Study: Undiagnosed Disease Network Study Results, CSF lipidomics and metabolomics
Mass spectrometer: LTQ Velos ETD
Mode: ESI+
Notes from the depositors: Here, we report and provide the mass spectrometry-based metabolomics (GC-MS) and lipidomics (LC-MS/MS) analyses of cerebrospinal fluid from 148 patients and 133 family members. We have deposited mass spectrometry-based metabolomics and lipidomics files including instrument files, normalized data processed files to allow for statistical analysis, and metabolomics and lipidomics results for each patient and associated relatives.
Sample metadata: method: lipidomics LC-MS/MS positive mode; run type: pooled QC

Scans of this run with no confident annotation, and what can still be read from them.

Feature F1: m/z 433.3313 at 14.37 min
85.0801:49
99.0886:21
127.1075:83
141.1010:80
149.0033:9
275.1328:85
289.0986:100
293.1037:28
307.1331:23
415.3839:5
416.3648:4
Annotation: Best ion formula, uncertain: C27H45O4+. This scan alone may not settle the call. Much of the strong signal is not assigned to this ion.

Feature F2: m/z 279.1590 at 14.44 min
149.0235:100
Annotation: Likely formula C16H22O4 ([M+H]+, ion C16H23O4+). Likely class: Benzene and substituted derivatives.
Peaks:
  149.0235 C8H5O3+
Ranked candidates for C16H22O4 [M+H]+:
  Dibutyl phthalate, CCCCOC(=O)c1ccccc1C(=O)OCCCC: 0.30
  Octyl hydrogen phthalate, CCCCCCCCOC(=O)c1ccccc1C(=O)O: 0.07
  Diisobutyl phthalate, CC(C)COC(=O)c1ccccc1C(=O)OCC(C)C: 0.06
  something else: 0.57

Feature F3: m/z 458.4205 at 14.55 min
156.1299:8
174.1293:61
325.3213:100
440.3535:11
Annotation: The ion is C27H56NO4+. This scan alone may not settle the call.

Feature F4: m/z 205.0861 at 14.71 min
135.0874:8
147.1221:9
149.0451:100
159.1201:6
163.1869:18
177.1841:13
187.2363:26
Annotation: Best ion formula, uncertain: C12H13O3+. This scan alone may not settle the call. Much of the strong signal is not assigned to this ion.

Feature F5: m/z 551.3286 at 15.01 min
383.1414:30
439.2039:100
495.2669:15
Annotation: Tentatively bis(2,4-ditert-butylphenyl) phenyl phosphate, CC(C)(C)c1ccc(OP(=O)(Oc2ccccc2)Oc2ccc(C(C)(C)C)cc2C(C)(C)C)c(C(C)(C)C)c1 (C34H47O4P, [M+H]+). Likely class: Organic phosphoric acids and derivatives.
Peaks:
  383.1414 C22H24O4P+
  439.2039 C26H32O4P+
  495.2669 C30H40O4P+ loss of C4H8
Ranked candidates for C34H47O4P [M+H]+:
  bis(2,4-ditert-butylphenyl) phenyl phosphate, CC(C)(C)c1ccc(OP(=O)(Oc2ccccc2)Oc2ccc(C(C)(C)C)cc2C(C)(C)C)c(C(C)(C)C)c1: 0.55
  something else: 0.45

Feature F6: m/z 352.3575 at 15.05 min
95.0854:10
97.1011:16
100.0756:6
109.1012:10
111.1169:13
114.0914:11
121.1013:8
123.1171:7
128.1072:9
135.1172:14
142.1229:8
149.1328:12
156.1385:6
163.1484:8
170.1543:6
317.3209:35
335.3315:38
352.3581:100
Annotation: Tentatively the lipid FA 23:1 amide (C23H45NO, [M+H]+).
Peaks:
  95.0854 C7H11+
  97.1011 C7H13+
  100.0756 C5H10NO+
  109.1012 C8H13+
  111.1169 C8H15+
  114.0914 C6H12NO+
  121.1013 C9H13+
  123.1171 C9H15+
  128.1072 C7H14NO+
  135.1172 C10H15+
  142.1229 C8H16NO+
  149.1328 C11H17+
  156.1385 C9H18NO+
  163.1484 C12H19+
  170.1543 C10H20NO+
  317.3209 C23H41+ loss of H2O + NH3
  335.3315 C23H43O+ loss of NH3
  352.3581 C23H46NO+ precursor

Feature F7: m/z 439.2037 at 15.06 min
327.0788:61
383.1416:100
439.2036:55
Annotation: Likely formula C26H31O4P ([M+H]+, ion C26H32O4P+).
Peaks:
  327.0788 C18H16O4P+
  383.1416 C22H24O4P+ loss of C4H8
  439.2036 C26H32O4P+ precursor
Ranked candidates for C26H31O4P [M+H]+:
  bis(4-tert-butylphenyl) phenyl phosphate, CC(C)(C)c1ccc(OP(=O)(Oc2ccccc2)Oc2ccc(C(C)(C)C)cc2)cc1: 0.30
  bis(2-tert-butylphenyl) phenyl phosphate, CC(C)(C)c1ccccc1OP(=O)(Oc1ccccc1)Oc1ccccc1C(C)(C)C: 0.12
  (2,4-ditert-butylphenyl) diphenyl phosphate, CC(C)(C)c1ccc(OP(=O)(Oc2ccccc2)Oc2ccccc2)c(C(C)(C)C)c1: 0.03
  something else: 0.55

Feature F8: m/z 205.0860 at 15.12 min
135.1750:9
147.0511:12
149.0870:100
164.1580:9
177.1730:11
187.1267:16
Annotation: Best ion formula, uncertain: C12H13O3+. This scan alone may not settle the call. Much of the strong signal is not assigned to this ion.
